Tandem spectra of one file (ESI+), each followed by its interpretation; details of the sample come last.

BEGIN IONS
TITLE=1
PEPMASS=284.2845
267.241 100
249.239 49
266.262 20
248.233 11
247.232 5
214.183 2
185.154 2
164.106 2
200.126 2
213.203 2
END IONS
Best ion formula, uncertain: C18H36NO+. The selected precursor is its M+2 isotope peak. Eluted at 1462 s.

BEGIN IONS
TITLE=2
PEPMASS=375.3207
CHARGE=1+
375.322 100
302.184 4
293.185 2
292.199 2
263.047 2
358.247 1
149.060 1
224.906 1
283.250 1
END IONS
Best ion formula, uncertain: C23H44NaO2+. This ion alone may not settle the call. Eluted at 1436 s.

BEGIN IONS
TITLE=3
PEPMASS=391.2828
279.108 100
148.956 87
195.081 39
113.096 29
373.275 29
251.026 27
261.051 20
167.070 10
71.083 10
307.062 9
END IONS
Best ion formula, uncertain: C24H39O4+. Much of the strong signal is not assigned to this ion. Eluted at 1445 s.

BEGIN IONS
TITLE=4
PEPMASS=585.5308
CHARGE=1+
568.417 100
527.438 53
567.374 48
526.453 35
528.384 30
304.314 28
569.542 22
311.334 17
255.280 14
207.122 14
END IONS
Composition C36H70N2NaO2+; not identified further. This ion alone may not settle the call. Much of the strong signal is not assigned to this ion. Eluted at 1464 s.

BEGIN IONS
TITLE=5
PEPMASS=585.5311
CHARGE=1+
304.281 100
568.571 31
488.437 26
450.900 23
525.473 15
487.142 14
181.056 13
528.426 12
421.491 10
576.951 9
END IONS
Composition C36H70N2NaO2+; not identified further. This ion alone may not settle the call. Eluted at 1530 s.

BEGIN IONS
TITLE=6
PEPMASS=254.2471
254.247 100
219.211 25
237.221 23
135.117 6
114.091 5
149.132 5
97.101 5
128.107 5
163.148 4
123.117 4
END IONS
A weak lead: FA 16:1 amide, C16H31NO, [M+H]+. Eluted at 1403 s.
Peak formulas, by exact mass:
m/z 97.101 C7H13+
m/z 114.091 C6H12NO+
m/z 123.117 C9H15+
m/z 128.107 C7H14NO+
m/z 135.117 C10H15+
m/z 219.211 C16H27+ (loss of H2O + NH3)
m/z 237.221 C16H29O+ (loss of NH3)
m/z 254.247 C16H32NO+ precursor

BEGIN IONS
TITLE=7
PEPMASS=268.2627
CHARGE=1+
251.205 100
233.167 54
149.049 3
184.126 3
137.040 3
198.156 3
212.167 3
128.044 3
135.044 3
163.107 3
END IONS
Composition C17H34NO+; not identified further. This scan alone may not settle the call. Much of the strong signal is not assigned to this ion. Eluted at 1374 s.

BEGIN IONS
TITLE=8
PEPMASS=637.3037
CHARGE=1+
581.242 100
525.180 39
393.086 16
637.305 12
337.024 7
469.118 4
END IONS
Best ion formula, uncertain: C33H51O8P2+. This ion alone may not settle the call. Eluted at 1362 s.
Peak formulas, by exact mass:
m/z 337.024 C11H15O8P2+
m/z 393.086 C15H23O8P2+
m/z 469.118 C21H27O8P2+
m/z 525.180 C25H35O8P2+
m/z 581.242 C29H43O8P2+ (loss of C4H8)
m/z 637.305 C33H51O8P2+ precursor

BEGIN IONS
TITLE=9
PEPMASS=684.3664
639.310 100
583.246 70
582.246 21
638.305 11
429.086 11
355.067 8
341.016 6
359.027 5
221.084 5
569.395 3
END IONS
Reads as siloxane background ion. Eluted at 1396 s.

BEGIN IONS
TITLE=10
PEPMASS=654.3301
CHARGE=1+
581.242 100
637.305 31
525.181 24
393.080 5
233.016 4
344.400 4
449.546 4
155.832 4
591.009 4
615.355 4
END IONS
Best ion formula, uncertain: C33H54NO8P2+. Eluted at 1363 s.
Possible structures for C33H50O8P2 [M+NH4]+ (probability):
CC(C)(C)c1ccc(OP2(=O)OCC3(CO2)COP(=O)(Oc2ccc(C(C)(C)C)cc2C(C)(C)C)OC3)c(C(C)(C)C)c1 (33%)
something else (67%)
Peak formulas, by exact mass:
m/z 525.181 C25H35O8P2+
m/z 581.242 C29H43O8P2+ (loss of C4H11N)
m/z 637.305 C33H51O8P2+ (loss of NH3)

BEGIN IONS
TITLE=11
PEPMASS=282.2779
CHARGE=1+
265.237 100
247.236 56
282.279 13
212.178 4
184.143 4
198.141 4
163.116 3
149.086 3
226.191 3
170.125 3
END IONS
Best ion formula, uncertain: C18H36NO+. Much of the strong signal is not assigned to this ion. Eluted at 1463 s.

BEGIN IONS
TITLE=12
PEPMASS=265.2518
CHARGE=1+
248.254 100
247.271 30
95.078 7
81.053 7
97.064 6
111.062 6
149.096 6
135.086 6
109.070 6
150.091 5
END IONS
Composition C18H33O+; not identified further. This scan alone may not settle the call. Eluted at 1519 s.

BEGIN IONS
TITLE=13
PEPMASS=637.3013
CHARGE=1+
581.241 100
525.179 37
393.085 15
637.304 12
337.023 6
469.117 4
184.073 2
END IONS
Precursor loses C4H8 to 581.241. Candidate ion formulas, none certain: C27H50NaO15+, score 0.68. The first would be C27H50O15 as [M+Na]+. If C27H50NaO15+: fragments: 581.241 C23H42NaO15+, 525.179 C19H34NaO15+, 469.117 C15H26NaO15+, 393.085 C11H21O15+, 337.023 C7H13O15+. Eluted at 1505 s.

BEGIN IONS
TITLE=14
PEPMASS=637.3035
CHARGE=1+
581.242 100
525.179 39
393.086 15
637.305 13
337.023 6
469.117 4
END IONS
Precursor loses C4H8 to 581.242. Candidate ion formulas, none certain: C29H49O15+, score 0.80. The first would be C29H48O15 as [M+H]+. If C29H49O15+: main product ions: 581.242 C25H41O15+, 525.179 C21H33O15+, 469.117 C17H25O15+, 393.086 C11H21O15+, 337.023 C7H13O15+. Eluted at 1423 s.

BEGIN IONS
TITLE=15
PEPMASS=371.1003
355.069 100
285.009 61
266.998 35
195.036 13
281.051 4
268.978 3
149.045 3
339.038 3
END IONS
Reads as siloxane background ion. Eluted at 1522 s.

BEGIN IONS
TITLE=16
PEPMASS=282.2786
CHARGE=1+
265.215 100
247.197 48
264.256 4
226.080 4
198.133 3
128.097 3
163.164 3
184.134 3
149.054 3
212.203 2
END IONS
Best ion formula, uncertain: C18H36NO+. Much of the strong signal is not assigned to this ion. Eluted at 1408 s.

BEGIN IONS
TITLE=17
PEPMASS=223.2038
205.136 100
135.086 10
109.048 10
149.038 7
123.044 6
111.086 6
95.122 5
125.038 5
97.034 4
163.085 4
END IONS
Best ion formula, uncertain: C15H27O+. This scan alone may not settle the call. Much of the strong signal is not assigned to this ion. Eluted at 1489 s.

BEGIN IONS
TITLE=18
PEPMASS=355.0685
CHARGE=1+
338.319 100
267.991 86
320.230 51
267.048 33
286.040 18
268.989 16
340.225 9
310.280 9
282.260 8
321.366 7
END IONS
Reads as inorganic or metal-containing ion. This scan alone may not settle the call. Eluted at 1527 s.

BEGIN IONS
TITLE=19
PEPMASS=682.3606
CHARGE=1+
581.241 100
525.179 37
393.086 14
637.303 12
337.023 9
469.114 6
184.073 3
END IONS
Precursor loses C2H7N to 637.303. Candidate ion formulas, none certain: C35H56NO10S+, score 0.25. Eluted at 1428 s.

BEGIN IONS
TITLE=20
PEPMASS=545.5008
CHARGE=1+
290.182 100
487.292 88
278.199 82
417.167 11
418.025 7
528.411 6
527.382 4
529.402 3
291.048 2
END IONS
Best ion formula, uncertain: C33H66N2NaO2+. This ion alone may not settle the call. Much of the strong signal is not assigned to this ion. Eluted at 1432 s.

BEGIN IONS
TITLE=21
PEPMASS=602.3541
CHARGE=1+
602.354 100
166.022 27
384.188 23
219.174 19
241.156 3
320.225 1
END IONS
Likely Cn1c(=O)n(Cc2cc(C(C)(C)C)c(O)c(C(C)(C)C)c2)c(=O)n(Cc2cc(C(C)(C)C)c(O)c(C(C)(C)C)c2)c1=O (C34H49N3O5, [M+Na]+). Eluted at 1537 s.
Possible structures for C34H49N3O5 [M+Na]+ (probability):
Cn1c(=O)n(Cc2cc(C(C)(C)C)c(O)c(C(C)(C)C)c2)c(=O)n(Cc2cc(C(C)(C)C)c(O)c(C(C)(C)C)c2)c1=O (77%)
something else (23%)
Peak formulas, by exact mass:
m/z 166.022 C4H5N3NaO3+
m/z 219.174 C15H23O+ from *Cc1cc(C(C)(C)C)c(O)c(C(C)(C)C)c1
m/z 241.156 C15H22NaO+
m/z 384.188 C19H27N3NaO4+
m/z 602.354 C34H49N3NaO5+ precursor

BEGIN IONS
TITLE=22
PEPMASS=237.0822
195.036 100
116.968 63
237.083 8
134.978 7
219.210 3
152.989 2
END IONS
Reads as calcium adduct ion (CaC8H21O3S+). Eluted at 1418 s.

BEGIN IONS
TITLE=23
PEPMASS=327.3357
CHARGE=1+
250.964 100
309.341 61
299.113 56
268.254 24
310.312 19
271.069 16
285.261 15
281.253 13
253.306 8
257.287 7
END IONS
Best ion formula, uncertain: C20H43N2O+. This scan alone may not settle the call. Eluted at 1518 s.

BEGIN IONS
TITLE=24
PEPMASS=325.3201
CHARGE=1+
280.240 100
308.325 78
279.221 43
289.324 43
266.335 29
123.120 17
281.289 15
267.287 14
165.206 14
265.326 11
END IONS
Best ion formula, uncertain: C20H41N2O+. This scan alone may not settle the call. Much of the strong signal is not assigned to this ion. Eluted at 1403 s.

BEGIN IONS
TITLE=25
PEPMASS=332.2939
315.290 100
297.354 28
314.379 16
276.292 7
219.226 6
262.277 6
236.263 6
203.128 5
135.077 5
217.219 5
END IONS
Best ion formula, uncertain: C22H38NO+. Eluted at 1510 s.
Peak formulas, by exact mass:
m/z 315.290 C22H37N+•

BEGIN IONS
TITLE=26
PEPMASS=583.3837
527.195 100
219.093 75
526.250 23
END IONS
Best ion formula, uncertain: C33H51N4O5+. This ion alone may not settle the call. Much of the strong signal is not assigned to this ion. Eluted at 1381 s.

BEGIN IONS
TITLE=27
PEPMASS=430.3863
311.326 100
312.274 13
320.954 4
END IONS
Best ion formula, uncertain: C25H52NO4+. This scan alone may not settle the call. Much of the strong signal is not assigned to this ion. Eluted at 1542 s.

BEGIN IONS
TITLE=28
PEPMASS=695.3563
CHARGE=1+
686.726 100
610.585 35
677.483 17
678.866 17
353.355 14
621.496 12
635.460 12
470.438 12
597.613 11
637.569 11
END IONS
Best ion formula, uncertain: C35H57N2O8P2+. This ion alone may not settle the call. Eluted at 1366 s.

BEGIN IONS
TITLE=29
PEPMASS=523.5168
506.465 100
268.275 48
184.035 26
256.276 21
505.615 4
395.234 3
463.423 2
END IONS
Composition C33H67N2O2+; not identified further. This scan alone may not settle the call. Much of the strong signal is not assigned to this ion. Eluted at 1418 s.

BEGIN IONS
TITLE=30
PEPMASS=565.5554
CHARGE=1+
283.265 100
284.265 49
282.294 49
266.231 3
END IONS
Best ion formula, uncertain: C36H71N2O2+. The selected precursor is its M+2 isotope peak. Eluted at 1530 s.

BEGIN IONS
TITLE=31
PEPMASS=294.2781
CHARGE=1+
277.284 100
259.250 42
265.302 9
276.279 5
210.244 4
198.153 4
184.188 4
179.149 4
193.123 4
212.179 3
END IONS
Composition C19H36NO+; not identified further. This scan alone may not settle the call. Eluted at 1441 s.

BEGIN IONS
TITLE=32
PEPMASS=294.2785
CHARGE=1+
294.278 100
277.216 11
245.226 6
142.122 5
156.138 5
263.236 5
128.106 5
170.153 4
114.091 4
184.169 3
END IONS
Composition C19H36NO+; not identified further. Eluted at 1360 s.
Peak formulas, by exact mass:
m/z 114.091 C6H12NO+
m/z 128.106 C7H14NO+
m/z 142.122 C8H16NO+
m/z 156.138 C9H18NO+
m/z 170.153 C10H20NO+
m/z 184.169 C11H22NO+
m/z 245.226 C18H29+ (loss of CH7NO)
m/z 263.236 C18H31O+ (loss of CH5N)
m/z 294.278 C19H36NO+ precursor

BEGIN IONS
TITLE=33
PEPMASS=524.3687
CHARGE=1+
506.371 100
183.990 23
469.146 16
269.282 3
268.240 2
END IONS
Best ion formula, uncertain: C26H55NO7P+. This scan alone may not settle the call. Much of the strong signal is not assigned to this ion. Eluted at 1416 s.

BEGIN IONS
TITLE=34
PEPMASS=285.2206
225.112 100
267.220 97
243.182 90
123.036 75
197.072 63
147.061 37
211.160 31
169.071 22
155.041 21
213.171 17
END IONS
Best ion formula, uncertain: C20H29O+. This scan alone may not settle the call. Eluted at 1422 s.

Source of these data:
Organism or sample type: Homo sapiens
MS platform: LTQ Orbitrap Velos
Method: lipidomics, positive mode
Time: 24 hours
Treatment: MERS-CoV expressing RFP infection
Material: Calu-3 2B4 cells
Project: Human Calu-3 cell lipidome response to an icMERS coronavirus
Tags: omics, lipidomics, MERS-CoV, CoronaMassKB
